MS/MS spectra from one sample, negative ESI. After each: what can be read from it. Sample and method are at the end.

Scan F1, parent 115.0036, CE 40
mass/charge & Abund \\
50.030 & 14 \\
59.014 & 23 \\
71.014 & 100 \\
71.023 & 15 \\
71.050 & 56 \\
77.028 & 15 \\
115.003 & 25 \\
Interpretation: The ion is C4H3O4-. A better scan would help confirm this. The spectrum may be mixed. It comes off at 14.4 min.
Fragment ions: 59.014: C2H3O2- | 71.014: C3H3O2- | 115.003: C4H3O4- precursor

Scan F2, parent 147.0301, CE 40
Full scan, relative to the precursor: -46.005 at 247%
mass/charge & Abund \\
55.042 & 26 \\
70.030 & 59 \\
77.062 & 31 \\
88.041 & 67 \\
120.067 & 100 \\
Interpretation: The ion is C5H7O5-. A better scan would help confirm this. Much of the strong signal is not assigned to this ion. It comes off at 14.4 min.

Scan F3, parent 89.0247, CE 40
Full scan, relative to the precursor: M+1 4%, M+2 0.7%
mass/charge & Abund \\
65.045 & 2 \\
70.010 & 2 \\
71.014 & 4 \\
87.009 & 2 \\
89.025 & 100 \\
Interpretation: Ion formula probably C3H5O3-. It comes off at 14.4 min.

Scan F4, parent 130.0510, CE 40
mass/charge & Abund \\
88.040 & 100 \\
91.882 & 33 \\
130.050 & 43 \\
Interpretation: Likely formula C5H9NO3 ([M-H]-, ion C5H8NO3-). A better scan would help confirm this. The spectrum may be mixed. It comes off at 14.5 min.
Chance of each structure for C5H9NO3 [M-H]-: N-acetylalanine, CC(=O)NC(C)C(=O)O: 43% | 2-(1-hydroxyethenylamino)propanoic acid, C=C(O)NC(C)C(=O)O: 20% | N-Acetyl-beta-alanine, CC(=O)NCCC(=O)O: 9% | something else: 28%
Fragment ions: 88.040: C3H6NO2- | 130.050: C5H8NO3- precursor

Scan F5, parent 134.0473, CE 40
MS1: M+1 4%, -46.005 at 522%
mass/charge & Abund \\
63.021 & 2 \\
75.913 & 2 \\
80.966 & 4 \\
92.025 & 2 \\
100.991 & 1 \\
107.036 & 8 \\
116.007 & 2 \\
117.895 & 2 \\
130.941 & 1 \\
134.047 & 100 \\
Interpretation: The ion is C5H4N5-. It comes off at 14.5 min.

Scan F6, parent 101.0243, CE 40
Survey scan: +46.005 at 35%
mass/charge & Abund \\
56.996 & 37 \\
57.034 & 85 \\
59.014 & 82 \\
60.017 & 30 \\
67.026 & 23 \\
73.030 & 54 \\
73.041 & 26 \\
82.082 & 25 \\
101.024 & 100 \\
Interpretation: Likely formula C4H6O3 ([M-H]-, ion C4H5O3-). A better scan would help confirm this. It comes off at 14.5 min.
Chance of each structure for C4H6O3 [M-H]-: Acetic anhydride, CC(=O)OC(C)=O: 26% | something else: 74%
Fragment ions: 57.034: C3H5O- | 59.014: C2H3O2- | 73.030: C3H5O2- | 101.024: C4H5O3- precursor

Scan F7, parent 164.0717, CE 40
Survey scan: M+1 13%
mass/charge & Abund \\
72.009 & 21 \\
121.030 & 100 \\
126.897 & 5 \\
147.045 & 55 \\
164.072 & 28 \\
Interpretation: Tentatively Phenylalanine, NC(Cc1ccccc1)C(=O)O (C9H11NO2, [M-H]-). It comes off at 14.5 min.
Chance of each structure for C9H11NO2 [M-H]-: Phenylalanine, NC(Cc1ccccc1)C(=O)O: 54% | something else: 46%
Fragment ions: 72.009: C2H2NO2- | 121.030: C7H5O2- | 147.045: C9H7O2- | 164.072: C9H10NO2- precursor

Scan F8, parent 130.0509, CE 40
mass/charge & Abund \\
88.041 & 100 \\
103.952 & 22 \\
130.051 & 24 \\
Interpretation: Tentatively N-acetylalanine, CC(=O)NC(C)C(=O)O (C5H9NO3, [M-H]-). A better scan would help confirm this. The spectrum may be mixed. It comes off at 14.7 min.
Chance of each structure for C5H9NO3 [M-H]-: N-acetylalanine, CC(=O)NC(C)C(=O)O: 60% | something else: 40%
Fragment ions: 88.041: C3H6NO2- | 130.051: C5H8NO3- precursor

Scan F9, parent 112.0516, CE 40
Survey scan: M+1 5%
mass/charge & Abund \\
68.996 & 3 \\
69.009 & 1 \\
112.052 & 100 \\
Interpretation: Likely formula C4H7N3O ([M-H]-, ion C4H6N3O-). It comes off at 14.7 min.

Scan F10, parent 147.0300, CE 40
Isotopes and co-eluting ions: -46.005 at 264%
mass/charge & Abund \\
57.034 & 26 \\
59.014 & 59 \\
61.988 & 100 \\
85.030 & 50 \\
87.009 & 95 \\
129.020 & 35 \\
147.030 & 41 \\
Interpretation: The ion is C5H7O5-. It comes off at 14.7 min.
Fragment ions: 57.034: C3H5O- | 59.014: C2H3O2- | 85.030: C4H5O2- | 87.009: C3H3O3- | 129.020: C5H5O4- | 147.030: C5H7O5- precursor

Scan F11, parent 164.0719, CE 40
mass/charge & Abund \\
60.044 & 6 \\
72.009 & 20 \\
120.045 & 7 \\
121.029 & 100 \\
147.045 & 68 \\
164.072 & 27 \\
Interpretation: Tentatively Phenylalanine, NC(Cc1ccccc1)C(=O)O (C9H11NO2, [M-H]-). It comes off at 14.7 min.
Chance of each structure for C9H11NO2 [M-H]-: Phenylalanine, NC(Cc1ccccc1)C(=O)O: 54% | something else: 46%
Fragment ions: 72.009: C2H2NO2- | 120.045: C7H6NO- | 121.029: C7H5O2- | 147.045: C9H7O2- | 164.072: C9H10NO2- precursor

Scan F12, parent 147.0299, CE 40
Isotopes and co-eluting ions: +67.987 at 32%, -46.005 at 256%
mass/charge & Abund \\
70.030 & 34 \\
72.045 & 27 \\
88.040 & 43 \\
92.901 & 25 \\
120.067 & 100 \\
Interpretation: The ion is C5H7O5-. A better scan would help confirm this. Much of the strong signal is not assigned to this ion. It comes off at 14.8 min.

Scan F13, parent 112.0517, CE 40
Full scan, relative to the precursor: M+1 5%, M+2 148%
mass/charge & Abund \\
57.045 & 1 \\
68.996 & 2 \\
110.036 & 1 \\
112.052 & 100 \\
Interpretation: Likely formula C4H7N3O ([M-H]-, ion C4H6N3O-). It comes off at 14.9 min.

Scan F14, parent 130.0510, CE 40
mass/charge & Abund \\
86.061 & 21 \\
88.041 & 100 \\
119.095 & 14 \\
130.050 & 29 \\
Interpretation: Likely formula C5H9NO3 ([M-H]-, ion C5H8NO3-). The spectrum may be mixed. It comes off at 15.1 min.
Chance of each structure for C5H9NO3 [M-H]-: 2-(1-hydroxyethenylamino)propanoic acid, C=C(O)NC(C)C(=O)O: 26% | N-acetylalanine, CC(=O)NC(C)C(=O)O: 13% | N-Acetyl-beta-alanine, CC(=O)NCCC(=O)O: 13% | 2-[acetyl(methyl)amino]acetic acid, CC(=O)N(C)CC(=O)O: 10% | something else: 38%
Fragment ions: 86.061: C4H8NO- | 88.041: C3H6NO2- | 130.050: C5H8NO3- precursor

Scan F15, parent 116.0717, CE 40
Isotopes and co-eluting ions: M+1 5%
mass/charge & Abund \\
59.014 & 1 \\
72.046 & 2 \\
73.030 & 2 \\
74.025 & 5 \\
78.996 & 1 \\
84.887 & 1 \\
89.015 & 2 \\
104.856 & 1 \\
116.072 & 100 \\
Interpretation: The ion is C5H10NO2-. A better scan would help confirm this. It comes off at 15.1 min.
Fragment ions: 59.014: C2H3O2- | 72.046: C3H6NO- | 73.030: C3H5O2- | 74.025: C2H4NO2- | 116.072: C5H10NO2- precursor

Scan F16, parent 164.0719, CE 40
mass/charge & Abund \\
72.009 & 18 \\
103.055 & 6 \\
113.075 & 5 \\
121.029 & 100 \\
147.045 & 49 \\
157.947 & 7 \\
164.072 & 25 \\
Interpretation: Tentatively Phenylalanine, NC(Cc1ccccc1)C(=O)O (C9H11NO2, [M-H]-). It comes off at 15.1 min.
Chance of each structure for C9H11NO2 [M-H]-: Phenylalanine, NC(Cc1ccccc1)C(=O)O: 54% | something else: 46%
Fragment ions: 72.009: C2H2NO2- | 103.055: C8H7- | 121.029: C7H5O2- | 147.045: C9H7O2- | 164.072: C9H10NO2- precursor

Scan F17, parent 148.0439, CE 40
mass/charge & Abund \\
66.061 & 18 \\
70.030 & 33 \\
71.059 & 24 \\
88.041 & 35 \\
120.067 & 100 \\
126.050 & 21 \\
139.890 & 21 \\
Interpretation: Ion formula probably C5H10NO2S-. The call may need more than this one scan. Much of the strong signal is not assigned to this ion. The spectrum may be mixed. It comes off at 15.2 min.

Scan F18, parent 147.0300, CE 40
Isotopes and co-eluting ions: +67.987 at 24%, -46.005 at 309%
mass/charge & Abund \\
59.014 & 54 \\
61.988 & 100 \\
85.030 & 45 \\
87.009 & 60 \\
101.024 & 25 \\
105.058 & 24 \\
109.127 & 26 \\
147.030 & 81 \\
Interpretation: The ion is C5H7O5-. It comes off at 15.2 min.
Fragment ions: 59.014: C2H3O2- | 85.030: C4H5O2- | 87.009: C3H3O3- | 101.024: C4H5O3- | 147.030: C5H7O5- precursor

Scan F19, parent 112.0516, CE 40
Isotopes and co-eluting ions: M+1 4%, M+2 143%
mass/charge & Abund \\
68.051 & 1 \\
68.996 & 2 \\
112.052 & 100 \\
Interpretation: Likely formula C4H7N3O ([M-H]-, ion C4H6N3O-). It comes off at 15.3 min.

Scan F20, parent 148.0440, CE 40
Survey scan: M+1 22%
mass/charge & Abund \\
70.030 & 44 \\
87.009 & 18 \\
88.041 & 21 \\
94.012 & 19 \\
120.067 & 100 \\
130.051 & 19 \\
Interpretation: Mass differences fit 3 H2O to 94.012. Low-mass fragments fit 88.041 C3H6NO2-, 70.030 C3H4NO-. No confident formula. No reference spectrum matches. It comes off at 15.4 min.

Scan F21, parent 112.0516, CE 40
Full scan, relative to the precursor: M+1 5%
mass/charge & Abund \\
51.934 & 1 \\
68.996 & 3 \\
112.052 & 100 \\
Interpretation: The ion is C4H6N3O-. A better scan would help confirm this. It comes off at 15.5 min.

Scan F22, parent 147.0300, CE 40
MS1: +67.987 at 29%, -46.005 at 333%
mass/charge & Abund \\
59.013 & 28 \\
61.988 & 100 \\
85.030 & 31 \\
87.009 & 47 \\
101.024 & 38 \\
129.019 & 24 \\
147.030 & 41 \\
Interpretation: The ion is C5H7O5-. It comes off at 15.5 min.
Fragment ions: 59.013: C2H3O2- | 85.030: C4H5O2- | 87.009: C3H3O3- | 101.024: C4H5O3- | 129.019: C5H5O4- | 147.030: C5H7O5- precursor

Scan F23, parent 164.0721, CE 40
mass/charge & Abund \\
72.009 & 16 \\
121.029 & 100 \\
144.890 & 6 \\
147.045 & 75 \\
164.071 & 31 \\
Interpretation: Tentatively Phenylalanine, NC(Cc1ccccc1)C(=O)O (C9H11NO2, [M-H]-). It comes off at 15.5 min.
Chance of each structure for C9H11NO2 [M-H]-: Phenylalanine, NC(Cc1ccccc1)C(=O)O: 54% | something else: 46%
Fragment ions: 72.009: C2H2NO2- | 121.029: C7H5O2- | 147.045: C9H7O2- | 164.071: C9H10NO2- precursor

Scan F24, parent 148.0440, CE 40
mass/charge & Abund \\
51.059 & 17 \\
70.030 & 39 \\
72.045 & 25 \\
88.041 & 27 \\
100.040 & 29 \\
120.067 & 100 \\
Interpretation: The ion is C5H10NO2S-. It comes off at 15.6 min.
Fragment ions: 70.030: C3H4NO- | 72.045: C3H6NO- | 88.041: C3H6NO2- | 100.040: C4H6NO2-

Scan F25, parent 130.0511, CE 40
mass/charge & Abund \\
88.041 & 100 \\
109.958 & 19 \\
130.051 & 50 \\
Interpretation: Likely formula C5H9NO3 ([M-H]-, ion C5H8NO3-). A better scan would help confirm this. The spectrum may be mixed. It comes off at 15.7 min.
Chance of each structure for C5H9NO3 [M-H]-: N-acetylalanine, CC(=O)NC(C)C(=O)O: 46% | something else: 54%
Fragment ions: 88.041: C3H6NO2- | 130.051: C5H8NO3- precursor

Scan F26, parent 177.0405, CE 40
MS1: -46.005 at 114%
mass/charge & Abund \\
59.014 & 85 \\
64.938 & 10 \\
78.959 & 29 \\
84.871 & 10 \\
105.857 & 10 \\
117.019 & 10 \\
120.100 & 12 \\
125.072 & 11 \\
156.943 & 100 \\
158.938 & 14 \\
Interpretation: Ion formula probably C6H9O6-. Much of the strong signal is not assigned to this ion. It comes off at 15.7 min.

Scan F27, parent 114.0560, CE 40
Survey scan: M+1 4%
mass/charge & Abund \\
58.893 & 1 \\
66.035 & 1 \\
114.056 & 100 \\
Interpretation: Likely formula C5H9NO2 ([M-H]-, ion C5H8NO2-). A better scan would help confirm this. It comes off at 15.7 min.
Fragment ions: 66.035: C4H4N- | 114.056: C5H8NO2- precursor

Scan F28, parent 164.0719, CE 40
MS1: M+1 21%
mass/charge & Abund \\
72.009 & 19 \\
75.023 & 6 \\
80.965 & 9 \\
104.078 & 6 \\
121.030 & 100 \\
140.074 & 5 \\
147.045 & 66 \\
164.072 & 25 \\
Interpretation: Tentatively Phenylalanine, NC(Cc1ccccc1)C(=O)O (C9H11NO2, [M-H]-). It comes off at 15.7 min.
Chance of each structure for C9H11NO2 [M-H]-: Phenylalanine, NC(Cc1ccccc1)C(=O)O: 54% | something else: 46%
Fragment ions: 72.009: C2H2NO2- | 121.030: C7H5O2- | 147.045: C9H7O2- | 164.072: C9H10NO2- precursor

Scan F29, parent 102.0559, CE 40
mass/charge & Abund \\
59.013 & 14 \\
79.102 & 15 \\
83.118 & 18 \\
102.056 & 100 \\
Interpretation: Likely formula C4H9NO2 ([M-H]-, ion C4H8NO2-). The spectrum may be mixed. It comes off at 15.8 min.

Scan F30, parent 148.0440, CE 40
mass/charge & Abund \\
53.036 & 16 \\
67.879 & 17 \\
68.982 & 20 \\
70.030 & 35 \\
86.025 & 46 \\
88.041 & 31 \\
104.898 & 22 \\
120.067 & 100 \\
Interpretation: The ion is C5H10NO2S-. Much of the strong signal is not assigned to this ion. It comes off at 15.8 min.

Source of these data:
Sample origin: Homo sapiens
MS platform: Thermo Q Exactive Plus Orbitrap
Study design: Metabolomics of myeloid cells isolated from glioblastoma patients, comparing tumor-infiltrating cells with peripheral blood cells. The study examines the creatine pathway in tumor-associated myeloid cells.
Material: tumor-infiltrating myeloid cells
Clinical group: glioblastoma
Sample: treatment: Tumor; chromatography: HILIC; Water''s Xbridge amide (100 x 3mm, 3.5 um)
Study: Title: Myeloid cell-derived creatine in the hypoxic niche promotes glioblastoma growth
